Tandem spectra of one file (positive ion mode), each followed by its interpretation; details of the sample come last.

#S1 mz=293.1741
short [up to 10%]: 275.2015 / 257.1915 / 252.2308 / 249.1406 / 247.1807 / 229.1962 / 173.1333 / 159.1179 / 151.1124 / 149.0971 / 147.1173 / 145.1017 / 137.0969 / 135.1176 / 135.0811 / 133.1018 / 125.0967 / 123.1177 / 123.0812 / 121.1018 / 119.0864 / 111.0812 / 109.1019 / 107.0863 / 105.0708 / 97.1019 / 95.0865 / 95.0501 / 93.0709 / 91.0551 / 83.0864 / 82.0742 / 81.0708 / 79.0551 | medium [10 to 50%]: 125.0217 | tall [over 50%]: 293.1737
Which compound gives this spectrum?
Tentative composition C15H26NaO4+. This ion alone may not settle the call. (p = 0.75). Elutes at 6.6 min.
Assigned peaks: 79.0551 C6H7+; 81.0708 C6H9+; 83.0864 C6H11+; 91.0551 C7H7+; 93.0709 C7H9+; 95.0501 C6H7O+; 95.0865 C7H11+; 97.1019 C7H13+; 105.0708 C8H9+; 107.0863 C8H11+; 109.1019 C8H13+; 111.0812 C7H11O+; 119.0864 C9H11+; 121.1018 C9H13+; 123.0812 C8H11O+; 123.1177 C9H15+; 125.0217 C4H6NaO3+; 125.0967 C8H13O+; 133.1018 C10H13+; 135.0811 C9H11O+; 135.1176 C10H15+; 137.0969 C9H13O+; 145.1017 C11H13+; 147.1173 C11H15+; 149.0971 C10H13O+; 151.1124 C10H15O+; 159.1179 C12H15+; 173.1333 C13H17+; 293.1737 precursor

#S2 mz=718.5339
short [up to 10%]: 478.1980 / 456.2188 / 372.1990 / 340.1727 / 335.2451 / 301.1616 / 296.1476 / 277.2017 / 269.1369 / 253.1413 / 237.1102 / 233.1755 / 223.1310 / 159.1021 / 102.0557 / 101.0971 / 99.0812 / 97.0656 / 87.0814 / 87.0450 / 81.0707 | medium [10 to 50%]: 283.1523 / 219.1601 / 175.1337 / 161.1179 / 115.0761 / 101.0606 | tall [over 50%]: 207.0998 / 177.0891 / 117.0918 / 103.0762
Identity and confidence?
C35H76NO13+; most likely C35H72O13 as [M+NH4]+. No structure assigned. (p = 0.84). Elutes at 6.6 min.
Assigned peaks: 87.0450 C4H7O2+; 99.0812 C6H11O+; 101.0606 C5H9O2+; 101.0971 C6H13O+; 103.0762 C5H11O2+; 115.0761 C6H11O2+; 117.0918 C6H13O2+; 161.1179 C8H17O3+; 175.1337 C9H19O3+; 219.1601 C11H23O4+; 233.1755 C12H25O4+; 277.2017 C14H29O5+
Candidates for C35H72O13 [M+NH4]+, with the chance of each: CC(O)COC(C)COC(C)COC(C)COC(C)COC(C)COC(C)COC(C)COC(C)COC(C)COC(C)COCCO (in silico): 13%; CC(CO)OCC(C)OCC(C)OCC(C)OCC(C)OCC(C)OCC(C)OCC(C)OCC(C)OCC(C)OCC(C)OCCO (in silico): 5%; something else: 82%

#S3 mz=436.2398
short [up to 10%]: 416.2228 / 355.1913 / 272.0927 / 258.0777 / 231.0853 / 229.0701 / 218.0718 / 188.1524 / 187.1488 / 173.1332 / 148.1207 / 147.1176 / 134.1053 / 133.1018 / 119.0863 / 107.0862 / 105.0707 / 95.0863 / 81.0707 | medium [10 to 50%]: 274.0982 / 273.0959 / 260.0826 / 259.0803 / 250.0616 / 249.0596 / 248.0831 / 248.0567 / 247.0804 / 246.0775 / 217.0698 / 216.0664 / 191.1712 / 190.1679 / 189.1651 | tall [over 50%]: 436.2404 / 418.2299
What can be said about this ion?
Precursor loses H2O to 418.2299. Small ions: 173.1332 C13H17+, 147.1176 C11H15+, 133.1018 C10H13+, 119.0863 C9H11+, 107.0862 C8H11+, 105.0707 C8H9+, 95.0863 C7H11+, 81.0707 C6H9+. No formula scored well. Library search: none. Elutes at 6.6 min.

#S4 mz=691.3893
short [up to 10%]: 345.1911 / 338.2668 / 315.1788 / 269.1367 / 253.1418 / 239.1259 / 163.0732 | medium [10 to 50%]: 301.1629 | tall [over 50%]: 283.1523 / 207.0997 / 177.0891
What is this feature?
No formula scored well. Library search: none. Elutes at 6.6 min.

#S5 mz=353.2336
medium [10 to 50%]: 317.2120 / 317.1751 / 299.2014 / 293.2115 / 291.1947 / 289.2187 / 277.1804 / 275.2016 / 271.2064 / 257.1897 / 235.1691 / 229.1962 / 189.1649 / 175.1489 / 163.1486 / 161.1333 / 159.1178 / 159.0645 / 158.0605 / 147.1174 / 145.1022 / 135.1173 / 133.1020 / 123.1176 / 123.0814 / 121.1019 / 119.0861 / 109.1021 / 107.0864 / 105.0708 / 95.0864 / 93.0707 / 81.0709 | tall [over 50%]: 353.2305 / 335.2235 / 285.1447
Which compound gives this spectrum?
Precursor loses H2O to 335.2235, 2 H2O to 317.2120, 3 H2O to 299.2014, CH2O2 + H2O to 289.2187. Small ions: 163.1486 C12H19+, 161.1333 C12H17+, 159.1178 C12H15+, 147.1174 C11H15+, 145.1022 C11H13+, 135.1173 C10H15+, 133.1020 C10H13+, 123.1176 C9H15+, 123.0814 C8H11O+, 121.1019 C9H13+, 119.0861 C9H11+, 109.1021 C8H13+, 107.0864 C8H11+, 105.0708 C8H9+, 95.0864 C7H11+, 93.0707 C7H9+, 81.0709 C6H9+. No formula scored well. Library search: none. Elutes at 6.7 min.

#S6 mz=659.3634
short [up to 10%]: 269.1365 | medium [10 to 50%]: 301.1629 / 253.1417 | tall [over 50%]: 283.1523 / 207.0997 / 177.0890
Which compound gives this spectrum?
Ranked ion formulas (unconfirmed): C31H56NaO13+, score 0.24. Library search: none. Elutes at 6.7 min.

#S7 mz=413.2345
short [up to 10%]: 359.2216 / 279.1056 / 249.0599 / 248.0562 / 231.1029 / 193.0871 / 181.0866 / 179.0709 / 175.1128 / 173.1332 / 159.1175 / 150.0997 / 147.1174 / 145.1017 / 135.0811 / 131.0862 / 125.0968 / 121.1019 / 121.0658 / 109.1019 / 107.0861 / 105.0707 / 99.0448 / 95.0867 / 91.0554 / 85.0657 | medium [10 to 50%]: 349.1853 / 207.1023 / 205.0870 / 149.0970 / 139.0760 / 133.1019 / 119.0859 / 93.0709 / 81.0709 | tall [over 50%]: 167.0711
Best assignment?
Tentative composition C25H33O5+. (p = 0.58). Elutes at 6.7 min.
Assigned peaks: 81.0709 C6H9+; 85.0657 C5H9O+; 93.0709 C7H9+; 95.0867 C7H11+; 99.0448 C5H7O2+; 105.0707 C8H9+; 107.0861 C8H11+; 109.1019 C8H13+; 119.0859 C9H11+; 121.0658 C8H9O+; 121.1019 C9H13+; 125.0968 C8H13O+; 131.0862 C10H11+; 133.1019 C10H13+; 135.0811 C9H11O+; 139.0760 C8H11O2+; 145.1017 C11H13+; 147.1174 C11H15+; 149.0970 C10H13O+; 159.1175 C12H15+; 167.0711 C9H11O3+; 173.1332 C13H17+; 175.1128 C12H15O+; 179.0709 C10H11O3+; 181.0866 C10H13O3+; 193.0871 C11H13O3+; 205.0870 C12H13O3+; 207.1023 C12H15O3+; 231.1029 C14H15O3+

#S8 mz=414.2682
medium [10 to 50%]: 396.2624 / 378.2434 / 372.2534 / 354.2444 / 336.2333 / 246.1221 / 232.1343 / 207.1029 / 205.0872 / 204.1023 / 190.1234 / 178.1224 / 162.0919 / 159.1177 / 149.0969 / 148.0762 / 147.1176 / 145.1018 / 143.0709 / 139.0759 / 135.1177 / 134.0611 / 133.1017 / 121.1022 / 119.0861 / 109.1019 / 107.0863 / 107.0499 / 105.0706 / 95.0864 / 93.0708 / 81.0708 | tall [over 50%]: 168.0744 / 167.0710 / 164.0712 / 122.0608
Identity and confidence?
Small ions: 159.1177 C12H15+, 149.0969 C10H13O+, 147.1176 C11H15+, 145.1018 C11H13+, 143.0709 C7H11O3+, 135.1177 C10H15+, 133.1017 C10H13+, 122.0608 C7H8NO+, 121.1022 C9H13+, 119.0861 C9H11+, 109.1019 C8H13+, 107.0863 C8H11+, 107.0499 C7H7O+, 105.0706 C8H9+, 95.0864 C7H11+, 93.0708 C7H9+, 81.0708 C6H9+. Ranked ion formulas (unconfirmed): C22H40NO4S+, score 0.32. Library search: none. Elutes at 6.7 min.

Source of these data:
Sample origin: Epicoccum nigrum
Instrument: Q Exactive
Preparation in this study: Crude extracts of 1 L cultures grown for 1 week; analysed on a Q Exactive mass spectrometer.
Material: crude extract of culture
Time: 1 week
Strain: cf0051
Setting: dark
Title: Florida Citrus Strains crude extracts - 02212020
